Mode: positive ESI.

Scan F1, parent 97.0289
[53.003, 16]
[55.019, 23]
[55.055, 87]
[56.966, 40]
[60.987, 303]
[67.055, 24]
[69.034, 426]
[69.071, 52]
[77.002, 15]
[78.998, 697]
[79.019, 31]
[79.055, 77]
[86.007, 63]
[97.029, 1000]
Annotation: Tentative composition C5H5O2+. This ion alone may not settle the call. RT 422 s.

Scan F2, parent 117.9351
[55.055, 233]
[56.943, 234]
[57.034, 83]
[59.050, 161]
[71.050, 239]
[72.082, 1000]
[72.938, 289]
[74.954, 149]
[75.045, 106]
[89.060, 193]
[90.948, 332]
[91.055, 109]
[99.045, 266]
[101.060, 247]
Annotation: Not annotated. RT 422 s.

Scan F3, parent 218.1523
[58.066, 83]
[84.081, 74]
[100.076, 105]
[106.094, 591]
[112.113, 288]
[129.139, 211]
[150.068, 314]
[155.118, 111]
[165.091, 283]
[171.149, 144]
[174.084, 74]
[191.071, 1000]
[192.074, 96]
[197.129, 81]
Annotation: Fragments with one fitting formula: 112.113 C7H14N+, 100.076 C5H10NO+, 84.081 C5H10N+, 58.066 C3H8N+. RT 422 s.

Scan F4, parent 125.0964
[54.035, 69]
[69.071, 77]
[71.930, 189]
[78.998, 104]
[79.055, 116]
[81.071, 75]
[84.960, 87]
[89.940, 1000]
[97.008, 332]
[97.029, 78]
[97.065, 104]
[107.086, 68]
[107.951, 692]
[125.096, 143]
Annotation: Tentative composition C8H13O+. This ion alone may not settle the call. Much of the strong signal is not assigned to this ion. RT 422 s.

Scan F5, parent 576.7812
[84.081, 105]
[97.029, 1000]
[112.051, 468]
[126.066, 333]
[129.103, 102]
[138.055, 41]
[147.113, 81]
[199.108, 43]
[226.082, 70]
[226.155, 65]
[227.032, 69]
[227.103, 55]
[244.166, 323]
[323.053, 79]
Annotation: Fragments with one fitting formula: 147.113 C6H15N2O2+, 126.066 C5H8N3O+, 112.051 C4H6N3O+, 97.029 C5H5O2+, 84.081 C5H10N+. RT 422 s.

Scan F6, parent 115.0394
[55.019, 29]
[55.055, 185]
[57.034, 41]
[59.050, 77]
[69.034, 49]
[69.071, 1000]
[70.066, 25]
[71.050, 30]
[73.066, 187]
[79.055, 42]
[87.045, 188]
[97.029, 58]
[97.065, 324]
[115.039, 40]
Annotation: Composition C5H7O3+; not identified further. A better scan would help confirm this. Much of the strong signal is not assigned to this ion. RT 423 s.

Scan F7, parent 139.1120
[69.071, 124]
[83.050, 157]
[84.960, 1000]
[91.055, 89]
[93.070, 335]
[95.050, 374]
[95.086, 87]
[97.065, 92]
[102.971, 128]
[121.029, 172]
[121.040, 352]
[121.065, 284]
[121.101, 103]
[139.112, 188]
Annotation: Composition C9H15O+; not identified further. RT 423 s.

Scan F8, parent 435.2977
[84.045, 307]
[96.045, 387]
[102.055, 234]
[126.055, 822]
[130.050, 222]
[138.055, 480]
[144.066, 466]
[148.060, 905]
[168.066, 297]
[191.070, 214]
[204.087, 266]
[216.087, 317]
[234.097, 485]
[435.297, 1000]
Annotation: Fragments with one fitting formula: 144.066 C6H10NO3+, 130.050 C5H8NO3+, 102.055 C4H8NO2+, 96.045 C5H6NO+, 84.045 C4H6NO+. RT 423 s.

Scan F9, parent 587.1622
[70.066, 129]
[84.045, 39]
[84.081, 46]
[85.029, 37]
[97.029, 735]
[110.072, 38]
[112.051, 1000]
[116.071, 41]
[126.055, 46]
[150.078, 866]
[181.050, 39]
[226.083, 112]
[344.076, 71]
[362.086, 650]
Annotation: [M+H]+ of C20H27N8O11P; a weak lead is CNc1ncnc2c1ncn2C1OC(CO)C(OP(=O)(O)OCC2OC(n3ccc(N)nc3=O)C(O)C2O)C1O or something close to it. Likely class: Pyrimidine nucleotides. RT 423 s.
Peak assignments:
  126.055: C6H8NO2+
  116.071: C5H10NO2+
  112.051: C4H6N3O+
  97.029: C5H5O2+
  84.081: C5H10N+
  70.066: C4H8N+
Structure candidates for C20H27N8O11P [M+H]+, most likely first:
  0.18 CNc1ncnc2c1ncn2C1OC(CO)C(OP(=O)(O)OCC2OC(n3ccc(N)nc3=O)C(O)C2O)C1O
  0.03 CNc1ncnc2c1ncn2C1OC(COP(=O)(O)OC2C(CO)OC(n3ccc(N)nc3=O)C2O)C(O)C1O (in silico)
  0.79 none of these

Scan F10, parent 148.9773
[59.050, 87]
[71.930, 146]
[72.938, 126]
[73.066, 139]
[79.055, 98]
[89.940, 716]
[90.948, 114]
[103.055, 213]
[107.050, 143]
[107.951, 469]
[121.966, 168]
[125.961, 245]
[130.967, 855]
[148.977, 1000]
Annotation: Probably not a sample metabolite as such: iron adduct ion, FeC2H7NO3+. RT 424 s.

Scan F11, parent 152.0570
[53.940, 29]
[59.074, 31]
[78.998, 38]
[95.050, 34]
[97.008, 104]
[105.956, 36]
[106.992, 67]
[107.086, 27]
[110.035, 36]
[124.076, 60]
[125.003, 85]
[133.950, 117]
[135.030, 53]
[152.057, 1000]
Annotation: Losses from the precursor: NH3 to 135.030. Fragments with one fitting formula: 95.050 C6H7O+. RT 425 s.

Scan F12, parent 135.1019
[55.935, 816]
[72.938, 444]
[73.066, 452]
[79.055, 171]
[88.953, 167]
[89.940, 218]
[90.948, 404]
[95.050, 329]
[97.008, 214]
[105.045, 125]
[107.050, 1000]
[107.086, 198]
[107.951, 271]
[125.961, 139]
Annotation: Ion C6H15O3+, likely [M+H]+ of C6H14O3; structure open. Much of the strong signal is not assigned to this ion. RT 425 s.

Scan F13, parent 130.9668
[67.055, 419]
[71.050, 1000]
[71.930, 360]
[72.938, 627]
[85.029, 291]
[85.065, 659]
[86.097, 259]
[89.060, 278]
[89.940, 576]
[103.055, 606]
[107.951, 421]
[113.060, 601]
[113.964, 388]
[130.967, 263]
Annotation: No confident match or formula. RT 426 s.

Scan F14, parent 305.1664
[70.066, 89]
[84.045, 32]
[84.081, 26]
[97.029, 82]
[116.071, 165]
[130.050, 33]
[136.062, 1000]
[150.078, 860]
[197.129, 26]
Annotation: Fragments with one fitting formula: 116.071 C5H10NO2+, 97.029 C5H5O2+, 70.066 C4H8N+. RT 428 s.

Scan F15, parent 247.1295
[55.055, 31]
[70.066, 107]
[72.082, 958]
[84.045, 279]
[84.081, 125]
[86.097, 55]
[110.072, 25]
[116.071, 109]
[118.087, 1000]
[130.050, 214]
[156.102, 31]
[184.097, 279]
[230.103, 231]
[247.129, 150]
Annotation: Tentatively gamma-glutamylvaline, CC(C)C(NC(=O)CCC(N)C(=O)O)C(=O)O (C10H18N2O5, [M+H]+). Likely class: Carboxylic acids and derivatives. RT 428 s.
Peak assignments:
  247.129: C10H19N2O5+ precursor
  230.103: C10H16NO5+ (NH3 lost)
  184.097: C9H14NO3+ (CH5NO2 lost)
  130.050: C5H8NO3+
  118.087: C5H12NO2+
  116.071: C5H10NO2+
  86.097: C5H12N+
  84.081: C5H10N+
  84.045: C4H6NO+
  72.082: C4H10N+
  70.066: C4H8N+
Structure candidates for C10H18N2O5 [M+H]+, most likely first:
  0.69 gamma-glutamylvaline, CC(C)C(NC(=O)CCC(N)C(=O)O)C(=O)O
  0.04 2-amino-5-[[(1S)-1-carboxybutyl]amino]-5-oxopentanoic acid, CCCC(NC(=O)CCC(N)C(=O)O)C(=O)O
  0.27 none of these

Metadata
Organism: Mus musculus
Acquired on: Q-Exactive
Study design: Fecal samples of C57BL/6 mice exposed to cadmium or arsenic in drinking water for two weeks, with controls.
Strain: C57BL/6
Time: 2 weeks exposure
Medium: drinking water
Method: nanoLC Q-Exactive positive DDA
Material: feces
Data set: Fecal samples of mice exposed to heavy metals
